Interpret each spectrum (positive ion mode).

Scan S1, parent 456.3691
[71.086,26] C5H11+
[81.034,15] C5H5O+
[81.070,3]
[85.101,24] C6H13+
[89.060,40]
[91.054,3]
[93.070,16] C7H9+
[95.086,4]
[107.086,2]
[109.101,8] C8H13+
[111.117,2]
[119.086,3]
[121.065,72] C8H9O+
[123.081,4]
[123.117,3]
[133.086,18]
[135.080,3]
[147.081,3]
[157.101,2]
[163.112,2]
[165.091,36] C10H13O2+
[177.112,4]
[183.101,3]
[209.118,9] C12H17O3+
[271.154,100] C14H23O5+
[289.254,3]
[333.279,3]
[388.808,2]
[447.348,8]
Which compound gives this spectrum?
Likely formula C26H46O5 ([M+NH4]+, ion C26H50NO5+). A better scan would help confirm this. RT = 14.0 min

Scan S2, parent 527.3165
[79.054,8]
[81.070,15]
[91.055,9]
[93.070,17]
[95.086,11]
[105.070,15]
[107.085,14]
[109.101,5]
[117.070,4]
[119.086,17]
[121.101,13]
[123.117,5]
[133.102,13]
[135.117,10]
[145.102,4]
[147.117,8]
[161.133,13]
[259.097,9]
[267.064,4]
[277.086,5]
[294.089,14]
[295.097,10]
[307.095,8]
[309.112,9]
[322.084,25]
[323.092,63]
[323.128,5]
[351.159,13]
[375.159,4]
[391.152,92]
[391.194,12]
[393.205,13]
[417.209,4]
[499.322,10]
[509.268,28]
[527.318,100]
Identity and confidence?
Neutral losses: CO to 499.322. By mass alone: 161.133 C12H17+, 147.117 C11H15+, 135.117 C10H15+, 133.102 C10H13+, 123.117 C9H15+, 121.101 C9H13+, 119.086 C9H11+, 109.101 C8H13+, 107.085 C8H11+, 105.070 C8H9+, 95.086 C7H11+, 93.070 C7H9+, 91.055 C7H7+, 81.070 C6H9+, 79.054 C6H7+. RT = 14.1 min

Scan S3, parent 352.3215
[71.086,3]
[79.055,9] C6H7+
[81.070,99] C6H9+
[83.086,21] C6H11+
[91.054,4]
[93.070,14] C7H9+
[95.086,100] C7H11+
[97.065,2]
[97.101,12] C7H13+
[107.086,9] C8H11+
[109.101,65] C8H13+
[111.117,3]
[119.086,5] C9H11+
[121.102,14] C9H13+
[123.081,4]
[123.117,36] C9H15+
[127.112,12] C8H15O+
[133.101,4] C10H13+
[135.117,8] C10H15+
[137.133,10] C10H17+
[147.117,4] C11H15+
[149.133,7] C11H17+
[151.112,2]
[151.148,4]
[155.143,3]
[169.123,3]
[175.149,3]
[237.185,3]
[265.140,3]
[289.290,4] C21H37+ (loss of CH5NO2)
[294.138,2]
[299.274,4]
[307.299,3]
[317.284,11] C22H37O+ (loss of H2O + NH3)
[335.295,76] C22H39O2+ (loss of NH3)
[352.321,24] C22H42NO2+ (precursor)
What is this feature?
Tentatively the lipid FA 22:3 (C22H38O2, [M+NH4]+). RT = 14.1 min

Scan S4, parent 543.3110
[81.070,11] C6H9+
[83.050,6] C5H7O+
[91.055,4] C7H7+
[93.070,17] C7H9+
[95.086,16] C7H11+
[105.070,14] C8H9+
[107.086,19] C8H11+
[109.101,12] C8H13+
[119.086,22] C9H11+
[121.101,16] C9H13+
[123.081,4] C8H11O+
[131.086,6] C10H11+
[133.101,17] C10H13+
[135.117,12] C10H15+
[145.102,6] C11H13+
[147.117,12] C11H15+
[159.117,6] C12H15+
[161.133,4] C12H17+
[257.082,3] C15H13O4+
[271.095,5]
[309.112,11] C19H17O4+
[310.121,4] C19H18O4+•
[321.113,4] C20H17O4+
[323.129,3] C20H19O4+
[324.099,4] C19H16O5+•
[331.132,4] C22H19O3+
[351.163,5]
[389.175,5] C25H25O4+
[391.193,4] C25H27O4+
[393.209,4]
[407.185,15] C25H27O5+
[447.347,5]
[457.238,10] C30H33O4+ (loss of C5H10O)
[459.212,22]
[525.299,32] C35H41O4+ (loss of H2O)
[543.312,100] C35H43O5+ (precursor)
Best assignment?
Ion formula probably C35H43O5+. RT = 14.0 min

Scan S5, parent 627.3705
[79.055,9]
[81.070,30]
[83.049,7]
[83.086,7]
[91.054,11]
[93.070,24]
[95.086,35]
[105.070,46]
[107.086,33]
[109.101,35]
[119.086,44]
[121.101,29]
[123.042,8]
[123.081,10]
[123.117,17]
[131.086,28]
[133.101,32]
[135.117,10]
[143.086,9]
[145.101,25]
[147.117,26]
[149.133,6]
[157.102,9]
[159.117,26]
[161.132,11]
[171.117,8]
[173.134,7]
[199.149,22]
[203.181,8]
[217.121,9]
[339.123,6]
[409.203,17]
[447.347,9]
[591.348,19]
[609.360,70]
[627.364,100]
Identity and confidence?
Formula candidates: C28H55N2O13+ 0.48; C40H51O6+ 0.48. Neutral losses: H2O to 609.360, 2 H2O to 591.348. By mass alone: 173.134 C13H17+, 171.117 C13H15+, 161.132 C12H17+, 159.117 C12H15+, 157.102 C12H13+, 149.133 C11H17+, 147.117 C11H15+, 145.101 C11H13+, 143.086 C11H11+, 135.117 C10H15+, 133.101 C10H13+, 131.086 C10H11+, 123.117 C9H15+, 123.081 C8H11O+, 121.101 C9H13+, 119.086 C9H11+, 109.101 C8H13+, 107.086 C8H11+, 105.070 C8H9+, 95.086 C7H11+, 93.070 C7H9+, 91.054 C7H7+, 83.086 C6H11+, 83.049 C5H7O+, 81.070 C6H9+, 79.055 C6H7+. Often a marker: 91.054 (benzyl or tropylium); isomers are possible. RT = 14.0 min

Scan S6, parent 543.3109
[79.054,4] C6H7+
[81.070,10] C6H9+
[83.050,3] C5H7O+
[91.054,4] C7H7+
[93.070,16] C7H9+
[95.086,3] C7H11+
[105.070,11] C8H9+
[107.086,14] C8H11+
[109.101,13] C8H13+
[119.086,15] C9H11+
[121.101,12] C9H13+
[133.101,12] C10H13+
[135.117,10] C10H15+
[147.117,21] C11H15+
[159.117,3] C12H15+
[161.060,4] C10H9O2+
[277.088,2] C18H13O3+
[287.091,2] C16H15O5+
[297.075,3] C17H13O5+
[307.096,2] C19H15O4+
[323.091,3] C19H15O5+
[323.127,3] C20H19O4+
[335.129,3] C21H19O4+
[349.107,3] C21H17O5+
[365.140,5] C22H21O5+
[391.189,3]
[407.185,10] C25H27O5+
[409.203,3] C25H29O5+
[447.350,4]
[457.237,8] C30H33O4+ (loss of C5H10O)
[461.234,17] C29H33O5+ (loss of C6H10)
[474.240,11] C30H34O5+•
[475.246,8] C30H35O5+ (loss of C5H8)
[525.300,29] C35H41O4+ (loss of H2O)
[528.283,3]
[543.311,100] C35H43O5+ (precursor)
Best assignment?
Ion formula probably C35H43O5+. RT = 14.2 min

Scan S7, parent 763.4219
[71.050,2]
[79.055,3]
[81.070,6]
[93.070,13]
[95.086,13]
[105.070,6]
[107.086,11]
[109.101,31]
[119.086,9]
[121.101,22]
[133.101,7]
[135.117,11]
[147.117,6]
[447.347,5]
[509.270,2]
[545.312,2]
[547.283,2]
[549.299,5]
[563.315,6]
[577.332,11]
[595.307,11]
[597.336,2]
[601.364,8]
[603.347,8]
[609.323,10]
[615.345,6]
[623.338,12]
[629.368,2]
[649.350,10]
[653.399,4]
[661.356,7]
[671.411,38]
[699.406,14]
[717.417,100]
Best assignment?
Neutral losses: CH2O2 to 717.417, CH2O2 + H2O to 699.406. By mass alone: 147.117 C11H15+, 135.117 C10H15+, 133.101 C10H13+, 121.101 C9H13+, 119.086 C9H11+, 109.101 C8H13+, 107.086 C8H11+, 105.070 C8H9+, 95.086 C7H11+, 93.070 C7H9+, 81.070 C6H9+. RT = 14.1 min

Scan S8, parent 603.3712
[81.070,26] C6H9+
[91.055,16] C7H7+
[93.070,35] C7H9+
[95.049,8] C6H7O+
[95.086,27] C7H11+
[105.070,15] C8H9+
[107.086,66] C8H11+
[109.101,26] C8H13+
[117.070,6] C9H9+
[119.086,32] C9H11+
[121.101,25] C9H13+
[123.117,13] C9H15+
[131.086,16] C10H11+
[133.102,53] C10H13+
[135.117,100] C10H15+
[147.117,14] C11H15+
[149.133,14] C11H17+
[159.117,25] C12H15+
[161.060,14] C10H9O2+
[173.133,27] C13H17+
[231.066,7] C13H11O4+
[309.112,14] C19H17O4+
[310.120,15] C19H18O4+•
[323.129,6] C20H19O4+
[324.137,8]
[325.144,16] C20H21O4+
[335.128,6] C21H19O4+
[339.159,8] C21H23O4+
[393.207,8] C25H29O4+
[395.221,7] C25H31O4+
[445.238,65] C29H33O4+
[447.349,13]
[497.273,8]
[567.348,42] C38H47O4+ (loss of 2 H2O)
[585.359,81] C38H49O5+ (loss of H2O)
[603.366,96] C38H51O6+ (precursor)
What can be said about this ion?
Ion formula probably C38H51O6+. RT = 13.9 min

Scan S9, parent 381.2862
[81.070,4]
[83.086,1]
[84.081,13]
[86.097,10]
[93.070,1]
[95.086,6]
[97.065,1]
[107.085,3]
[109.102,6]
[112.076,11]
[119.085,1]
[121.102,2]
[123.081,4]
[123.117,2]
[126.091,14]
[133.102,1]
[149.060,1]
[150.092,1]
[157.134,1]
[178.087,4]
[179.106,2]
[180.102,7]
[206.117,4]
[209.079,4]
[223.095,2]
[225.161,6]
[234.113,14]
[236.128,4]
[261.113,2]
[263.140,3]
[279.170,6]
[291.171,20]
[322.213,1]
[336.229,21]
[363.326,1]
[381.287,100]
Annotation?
Formula candidates: C20H37N4O3+ 0.15. Neutral losses: C2H7N to 336.229. By mass alone: 157.134 C8H17N2O+, 133.102 C10H13+, 123.117 C9H15+, 123.081 C8H11O+, 121.102 C9H13+, 119.085 C9H11+, 112.076 C6H10NO+, 109.102 C8H13+, 107.085 C8H11+, 97.065 C6H9O+, 95.086 C7H11+, 93.070 C7H9+, 86.097 C5H12N+, 84.081 C5H10N+, 83.086 C6H11+, 81.070 C6H9+. Often a marker: 86.097 (leucine or isoleucine immonium), 84.081 (lysine or pipecolate immonium); isomers are possible. RT = 14.1 min

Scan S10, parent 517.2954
[79.055,24] C6H7+
[81.070,57] C6H9+
[91.054,6] C7H7+
[93.070,21] C7H9+
[95.086,21] C7H11+
[103.039,6] C4H7O3+
[105.070,15] C8H9+
[107.086,18] C8H11+
[109.065,19] C7H9O+
[109.101,18] C8H13+
[119.086,12] C9H11+
[121.101,18] C9H13+
[123.081,6] C8H11O+
[123.117,13] C9H15+
[133.101,10] C10H13+
[135.117,11] C10H15+
[185.061,6] C12H9O2+
[187.076,10] C12H11O2+
[213.055,32] C13H9O3+
[215.071,20] C13H11O3+
[231.066,74] C13H11O4+
[253.086,11] C16H13O3+
[257.045,31] C14H9O5+
[257.081,20] C15H13O4+
[271.097,19] C16H15O4+
[273.113,12] C16H17O4+
[281.081,11] C17H13O4+
[283.097,10] C17H15O4+
[295.096,6] C18H15O4+
[299.093,11] C17H15O5+
[309.112,10] C19H17O4+
[381.171,36] C23H25O5+
[393.208,14] C25H29O4+
[435.219,13] C27H31O5+ (loss of C6H10)
[447.349,12]
[517.295,100] C33H41O5+ (precursor)
Annotation?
Ion formula probably C33H41O5+. RT = 14.0 min

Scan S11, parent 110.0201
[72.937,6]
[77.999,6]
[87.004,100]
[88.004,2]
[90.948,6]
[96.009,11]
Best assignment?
Reads as magnesium adduct ion (MgC2H4N3O+). RT = 14.1 min

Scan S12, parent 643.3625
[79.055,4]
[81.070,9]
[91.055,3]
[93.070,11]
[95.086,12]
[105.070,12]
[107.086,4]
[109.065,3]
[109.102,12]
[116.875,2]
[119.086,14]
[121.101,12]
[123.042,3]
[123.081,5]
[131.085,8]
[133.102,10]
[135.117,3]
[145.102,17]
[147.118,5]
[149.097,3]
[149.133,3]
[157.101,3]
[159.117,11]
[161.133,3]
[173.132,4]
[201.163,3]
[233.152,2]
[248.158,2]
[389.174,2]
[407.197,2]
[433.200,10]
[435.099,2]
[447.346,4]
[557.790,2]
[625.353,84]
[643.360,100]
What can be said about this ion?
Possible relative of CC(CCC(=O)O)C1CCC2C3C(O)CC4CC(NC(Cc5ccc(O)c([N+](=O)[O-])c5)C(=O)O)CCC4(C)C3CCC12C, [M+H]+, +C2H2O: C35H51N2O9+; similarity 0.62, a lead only. Formula candidates: C40H51O7+ 0.84. Top candidate: [M+H]+ of C40H50O7. If C40H51O7+: peaks explained: 625.353 C40H49O6+, 433.200 C27H29O5+, 201.163 C15H21+, 173.132 C13H17+, 159.117 C12H15+, 147.118 C11H15+, 145.102 C11H13+, 133.102 C10H13+, 131.085 C10H11+, 123.081 C8H11O+, 121.101 C9H13+, 119.086 C9H11+, 109.102 C8H13+, 107.086 C8H11+, 105.070 C8H9+, 95.086 C7H11+, 93.070 C7H9+, 81.070 C6H9+, 79.055 C6H7+. Neutral losses: H2O to 625.353. RT = 13.9 min

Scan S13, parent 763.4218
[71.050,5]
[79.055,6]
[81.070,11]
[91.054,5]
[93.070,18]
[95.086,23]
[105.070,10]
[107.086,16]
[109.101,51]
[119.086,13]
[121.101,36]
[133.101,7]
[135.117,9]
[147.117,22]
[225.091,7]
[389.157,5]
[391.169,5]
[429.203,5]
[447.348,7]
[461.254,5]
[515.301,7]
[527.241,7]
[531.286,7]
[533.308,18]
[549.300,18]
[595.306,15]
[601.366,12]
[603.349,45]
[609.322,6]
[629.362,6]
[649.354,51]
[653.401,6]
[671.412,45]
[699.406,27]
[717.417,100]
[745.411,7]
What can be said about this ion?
Neutral losses: CH2O2 to 717.417, CH2O2 + H2O to 699.406. By mass alone: 147.117 C11H15+, 135.117 C10H15+, 133.101 C10H13+, 121.101 C9H13+, 119.086 C9H11+, 109.101 C8H13+, 107.086 C8H11+, 105.070 C8H9+, 95.086 C7H11+, 93.070 C7H9+, 91.054 C7H7+, 81.070 C6H9+, 79.055 C6H7+, 71.050 C4H7O+. RT = 14.0 min

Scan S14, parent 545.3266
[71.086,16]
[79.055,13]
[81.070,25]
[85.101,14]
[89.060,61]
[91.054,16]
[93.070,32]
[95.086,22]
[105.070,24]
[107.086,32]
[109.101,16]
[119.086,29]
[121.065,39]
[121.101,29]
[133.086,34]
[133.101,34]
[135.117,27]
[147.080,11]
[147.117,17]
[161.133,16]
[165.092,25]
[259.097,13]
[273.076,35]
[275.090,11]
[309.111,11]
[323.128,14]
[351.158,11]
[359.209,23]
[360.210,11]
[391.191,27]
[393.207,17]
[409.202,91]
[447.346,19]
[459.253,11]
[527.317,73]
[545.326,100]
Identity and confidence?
Neutral losses: H2O to 527.317. By mass alone: 161.133 C12H17+, 147.117 C11H15+, 135.117 C10H15+, 133.101 C10H13+, 121.101 C9H13+, 121.065 C8H9O+, 119.086 C9H11+, 109.101 C8H13+, 107.086 C8H11+, 105.070 C8H9+, 95.086 C7H11+, 93.070 C7H9+, 91.054 C7H7+, 89.060 C4H9O2+, 85.101 C6H13+, 81.070 C6H9+, 79.055 C6H7+, 71.086 C5H11+. Often a marker: 91.054 (benzyl or tropylium), 89.060 (polyethylene glycol unit); isomers are possible. RT = 14.1 min

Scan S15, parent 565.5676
[71.086,3]
[81.070,4]
[93.070,4]
[95.086,4] C7H11+
[107.086,3]
[109.102,4] C8H13+
[119.086,2]
[121.102,4]
[179.144,4] C12H19O+
[277.217,6] C18H29O2+
[281.295,23] C18H37N2+
[282.279,100] C18H36NO+
[299.305,20] C18H39N2O+
[309.326,26] C20H41N2+
[310.310,98] C20H40NO+
[327.337,20] C20H43N2O+
[565.567,11] C36H73N2O2+ (precursor)
Best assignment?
Likely N-[2-(hexadecanoylamino)ethyl]octadecanamide, CCCCCCCCCCCCCCCCCC(=O)NCCNC(=O)CCCCCCCCCCCCCCC or a close isomer (C36H72N2O2, [M+H]+). Class: Fatty Acyls. RT = 14.2 min.
Candidates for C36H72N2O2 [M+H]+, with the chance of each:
N-[2-(hexadecanoylamino)ethyl]octadecanamide, CCCCCCCCCCCCCCCCCC(=O)NCCNC(=O)CCCCCCCCCCCCCCC 0.72
something else 0.28

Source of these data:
Study organism: Solanum lycopersicum
MS platform: Q Exactive
Method: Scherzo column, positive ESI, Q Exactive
Material: soil
Extract: methanol-water (1:1)
Project: Tomato Endophyte Positive Mode
